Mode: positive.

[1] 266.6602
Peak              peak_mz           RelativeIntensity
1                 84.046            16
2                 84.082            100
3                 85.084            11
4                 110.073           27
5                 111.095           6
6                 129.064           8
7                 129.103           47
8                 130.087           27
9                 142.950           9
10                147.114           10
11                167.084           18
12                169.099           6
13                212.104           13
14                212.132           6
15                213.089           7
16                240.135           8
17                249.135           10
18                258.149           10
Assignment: No formula scored well. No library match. Retention time: 0.2 min.

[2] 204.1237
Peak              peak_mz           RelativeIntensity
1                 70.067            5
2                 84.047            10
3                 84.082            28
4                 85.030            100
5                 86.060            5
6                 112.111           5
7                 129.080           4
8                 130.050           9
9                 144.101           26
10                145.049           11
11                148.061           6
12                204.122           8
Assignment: The ion is C9H18NO4+. This scan alone may not settle the call. Estimated probability 0.98. Retention time: 0.3 min.
Possible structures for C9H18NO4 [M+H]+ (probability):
Acetylcarnitine, CC(=O)OC(CC(=O)O)C[N+](C)(C)C 0.28
other 0.72

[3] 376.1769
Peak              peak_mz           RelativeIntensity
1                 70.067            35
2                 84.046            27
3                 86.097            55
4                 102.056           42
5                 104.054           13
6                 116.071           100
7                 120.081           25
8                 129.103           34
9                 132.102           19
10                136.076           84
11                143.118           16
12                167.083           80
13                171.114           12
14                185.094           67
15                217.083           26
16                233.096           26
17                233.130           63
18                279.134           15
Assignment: By mass alone: 167.083 C8H11N2O2+, 129.103 C6H13N2O+, 120.081 C8H10N+, 116.071 C5H10NO2+, 102.056 C4H8NO2+, 86.097 C5H12N+, 84.046 C4H6NO+. No formula scored well. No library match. Retention time: 1.1 min.

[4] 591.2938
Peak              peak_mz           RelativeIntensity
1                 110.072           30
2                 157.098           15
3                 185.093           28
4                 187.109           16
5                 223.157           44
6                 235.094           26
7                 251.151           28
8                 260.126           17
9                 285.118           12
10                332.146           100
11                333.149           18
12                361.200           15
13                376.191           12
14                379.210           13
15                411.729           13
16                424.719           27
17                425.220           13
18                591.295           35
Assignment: By mass alone: 157.098 C7H13N2O2+, 110.072 C5H8N3+. No formula scored well. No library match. Retention time: 1.3 min.

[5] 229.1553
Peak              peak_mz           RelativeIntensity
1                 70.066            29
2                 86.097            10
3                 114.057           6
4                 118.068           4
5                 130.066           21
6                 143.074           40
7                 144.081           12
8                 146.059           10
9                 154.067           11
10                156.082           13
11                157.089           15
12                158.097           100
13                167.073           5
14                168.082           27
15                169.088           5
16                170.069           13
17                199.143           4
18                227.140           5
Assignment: Ion C11H21N2O3+, likely [M+H]+ of C11H20N2O3; structure open. Likely class: Carboxylic acids and derivatives. This scan alone may not settle the call. Estimated probability 0.82. Retention time: 1.7 min.

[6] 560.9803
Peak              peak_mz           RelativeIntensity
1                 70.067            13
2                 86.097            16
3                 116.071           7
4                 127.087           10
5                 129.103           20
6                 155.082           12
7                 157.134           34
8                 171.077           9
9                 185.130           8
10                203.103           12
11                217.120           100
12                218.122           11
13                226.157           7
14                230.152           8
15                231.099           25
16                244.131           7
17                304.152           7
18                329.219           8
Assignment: By mass alone: 171.077 C7H11N2O3+, 129.103 C6H13N2O+, 116.071 C5H10NO2+, 86.097 C5H12N+. No formula scored well. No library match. Retention time: 2.4 min.

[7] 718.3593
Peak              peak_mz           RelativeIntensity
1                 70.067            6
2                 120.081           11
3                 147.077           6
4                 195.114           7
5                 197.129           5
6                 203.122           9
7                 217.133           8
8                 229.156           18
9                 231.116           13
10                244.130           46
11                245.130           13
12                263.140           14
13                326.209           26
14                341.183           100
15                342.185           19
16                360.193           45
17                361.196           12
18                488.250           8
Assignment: Assigned ions: 326.209 C16H28N3O4+, 263.140 C14H19N2O3+, 244.130 C10H18N3O4+, 229.156 C11H21N2O3+. Best ion formula, uncertain: C34H52N7O8S+. Estimated probability 0.58. Retention time: 3.1 min.

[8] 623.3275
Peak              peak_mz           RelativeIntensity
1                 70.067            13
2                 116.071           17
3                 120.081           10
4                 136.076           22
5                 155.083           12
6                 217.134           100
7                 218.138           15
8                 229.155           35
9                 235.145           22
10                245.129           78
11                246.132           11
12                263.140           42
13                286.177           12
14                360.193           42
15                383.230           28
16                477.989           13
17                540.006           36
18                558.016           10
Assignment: By mass alone: 155.083 C7H11N2O2+, 136.076 C8H10NO+, 120.081 C8H10N+, 116.071 C5H10NO2+. No formula scored well. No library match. Retention time: 3.1 min.

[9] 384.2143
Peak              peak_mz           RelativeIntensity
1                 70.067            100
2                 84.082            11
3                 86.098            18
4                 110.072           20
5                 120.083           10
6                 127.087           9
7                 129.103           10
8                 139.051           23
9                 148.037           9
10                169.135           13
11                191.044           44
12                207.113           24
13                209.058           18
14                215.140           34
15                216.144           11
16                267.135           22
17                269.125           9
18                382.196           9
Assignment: By mass alone: 169.135 C9H17N2O+, 139.051 C6H7N2O2+. No formula scored well. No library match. Retention time: 3.5 min.

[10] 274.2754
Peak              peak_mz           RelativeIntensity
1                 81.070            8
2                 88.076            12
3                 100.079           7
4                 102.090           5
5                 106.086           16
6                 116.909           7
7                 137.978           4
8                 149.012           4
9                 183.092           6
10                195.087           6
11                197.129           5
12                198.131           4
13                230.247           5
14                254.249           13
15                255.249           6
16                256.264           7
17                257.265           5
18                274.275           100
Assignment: The ion is C16H36NO2+. Retention time: 4.3 min.

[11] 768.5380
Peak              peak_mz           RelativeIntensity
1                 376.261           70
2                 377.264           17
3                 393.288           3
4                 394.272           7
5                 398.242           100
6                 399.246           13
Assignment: Best ion formula, uncertain: C42H70N7O6+. Another ion of the same compound would help confirm this. Estimated probability 0.72. Retention time: 4.4 min.

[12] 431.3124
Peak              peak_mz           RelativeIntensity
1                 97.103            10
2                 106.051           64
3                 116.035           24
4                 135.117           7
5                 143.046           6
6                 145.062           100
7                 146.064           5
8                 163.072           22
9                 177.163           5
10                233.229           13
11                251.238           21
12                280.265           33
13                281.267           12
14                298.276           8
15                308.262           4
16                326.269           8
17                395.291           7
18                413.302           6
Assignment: Peaks explained: 145.062 C5H9N2O3+, 106.051 C3H8NO3+. [M+H]+ of C22H42N2O6; a weak lead is N-3-hydroxy-13-methyl-hexadecanoyl glycyl-serine, CC(C)CCCCCCCCCCCC(O)CC(=O)NCC(=O)NC(CO)C(=O)O or something close to it. Likely class: Carboxylic acids and derivatives. Estimated probability 0.65. Retention time: 5.0 min.
Possible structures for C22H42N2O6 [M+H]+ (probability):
N-3-hydroxy-13-methyl-hexadecanoyl glycyl-serine, CC(C)CCCCCCCCCCCC(O)CC(=O)NCC(=O)NC(CO)C(=O)O 0.65
CCCCCCCCCCCCCCC(O)CC(=O)NCC(=O)NC(CO)C(=O)O (in silico) 0.04
other 0.31

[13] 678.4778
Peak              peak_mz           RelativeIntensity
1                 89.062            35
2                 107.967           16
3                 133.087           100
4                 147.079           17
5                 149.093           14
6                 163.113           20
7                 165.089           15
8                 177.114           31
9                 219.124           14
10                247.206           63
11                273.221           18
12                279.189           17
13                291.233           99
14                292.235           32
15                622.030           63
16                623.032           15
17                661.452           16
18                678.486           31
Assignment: Neutral losses: NH3 to 661.452. Ion C35H68NO11+, likely [M+NH4]+ of C35H64O11; structure open. This scan alone may not settle the call. Estimated probability 0.79. Retention time: 5.4 min.
Possible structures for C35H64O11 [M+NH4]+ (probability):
CCCCCCCCCc1ccc(OCCOCCOCCOCCOCCOCCOCCOCCOCCOCCO)cc1 0.33
CCCCCCCCCc1ccccc1OCCOCCOCCOCCOCCOCCOCCOCCOCCOCCO 0.08
other 0.59

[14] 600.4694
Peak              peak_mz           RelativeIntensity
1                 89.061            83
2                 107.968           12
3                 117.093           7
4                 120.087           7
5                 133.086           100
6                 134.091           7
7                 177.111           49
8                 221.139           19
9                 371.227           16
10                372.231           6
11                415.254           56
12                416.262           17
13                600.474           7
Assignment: [M+NH4]+ of C30H62O10; a weak lead is Polidocanol, CCCCCCCCCCCCOCCOCCOCCOCCOCCOCCOCCOCCOCCO or something close to it. This spectrum alone may not be enough to confirm it. Estimated probability 0.51. Retention time: 5.4 min.
Possible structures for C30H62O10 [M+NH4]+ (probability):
Polidocanol, CCCCCCCCCCCCOCCOCCOCCOCCOCCOCCOCCOCCOCCO 0.51
other 0.49

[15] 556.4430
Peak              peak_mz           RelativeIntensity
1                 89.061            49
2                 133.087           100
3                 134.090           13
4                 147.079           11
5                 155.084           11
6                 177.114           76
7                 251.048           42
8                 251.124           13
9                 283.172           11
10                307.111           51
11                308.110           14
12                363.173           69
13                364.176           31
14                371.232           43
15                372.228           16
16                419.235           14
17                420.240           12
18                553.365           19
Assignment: Main product ions: 177.114 C8H17O4+, 133.087 C6H13O3+, 89.061 C4H9O2+. [M+NH4]+ of C28H58O9; a weak lead is Octaethylene glycol monododecyl ether, CCCCCCCCCCCCOCCOCCOCCOCCOCCOCCOCCOCCO or something close to it. Much of the strong signal is not assigned to this ion. Retention time: 5.5 min.

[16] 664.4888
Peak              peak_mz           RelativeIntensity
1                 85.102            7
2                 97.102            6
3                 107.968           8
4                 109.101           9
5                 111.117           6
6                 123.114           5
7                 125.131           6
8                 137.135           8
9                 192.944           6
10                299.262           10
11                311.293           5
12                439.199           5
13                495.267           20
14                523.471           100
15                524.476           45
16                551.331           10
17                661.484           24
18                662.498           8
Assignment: Neutral losses: C2H8NO4P to 523.471. By mass alone: 111.117 C8H15+, 97.102 C7H13+, 85.102 C6H13+. No formula scored well. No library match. Retention time: 6.4 min.

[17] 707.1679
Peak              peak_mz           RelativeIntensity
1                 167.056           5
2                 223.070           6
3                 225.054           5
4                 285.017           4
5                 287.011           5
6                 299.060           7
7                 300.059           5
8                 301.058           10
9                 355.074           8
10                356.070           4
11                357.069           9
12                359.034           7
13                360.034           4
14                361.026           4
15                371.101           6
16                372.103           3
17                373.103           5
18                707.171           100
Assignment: Ranked ion formulas (unconfirmed): C22H36N4O20P+ 0.22. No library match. Retention time: 6.9 min.

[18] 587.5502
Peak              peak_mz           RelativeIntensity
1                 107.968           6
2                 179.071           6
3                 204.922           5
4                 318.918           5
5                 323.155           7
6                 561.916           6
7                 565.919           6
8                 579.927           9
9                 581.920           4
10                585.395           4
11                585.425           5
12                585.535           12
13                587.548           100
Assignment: Reads as inorganic or metal-containing ion. Estimated probability 0.65. Retention time: 8.7 min.

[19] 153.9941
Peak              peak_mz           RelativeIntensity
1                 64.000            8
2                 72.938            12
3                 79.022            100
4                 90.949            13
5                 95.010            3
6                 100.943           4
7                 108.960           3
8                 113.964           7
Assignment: Reads as inorganic or metal-containing ion. Estimated probability 0.80. Retention time: 9.6 min.

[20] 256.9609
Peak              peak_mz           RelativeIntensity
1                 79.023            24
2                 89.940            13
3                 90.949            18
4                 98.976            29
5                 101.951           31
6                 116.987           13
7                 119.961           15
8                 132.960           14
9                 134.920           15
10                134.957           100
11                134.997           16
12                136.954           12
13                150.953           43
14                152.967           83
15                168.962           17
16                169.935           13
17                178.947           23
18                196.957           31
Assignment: Reads as inorganic or metal-containing ion. Estimated probability 0.80. Retention time: 9.7 min.

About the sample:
Source: Bacteroides thetaiotaomicron
MS platform: impact HD
Study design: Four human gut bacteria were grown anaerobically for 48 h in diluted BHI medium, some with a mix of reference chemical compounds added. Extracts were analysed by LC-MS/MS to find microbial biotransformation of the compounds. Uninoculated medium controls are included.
Setting: anaerobic
Medium: diluted BHI
Treatment: reference chemical compound mix
Strain: VPI-5482
Time: 48 h
Material: bacterial culture
Extract: methanol-water (1:1)
Data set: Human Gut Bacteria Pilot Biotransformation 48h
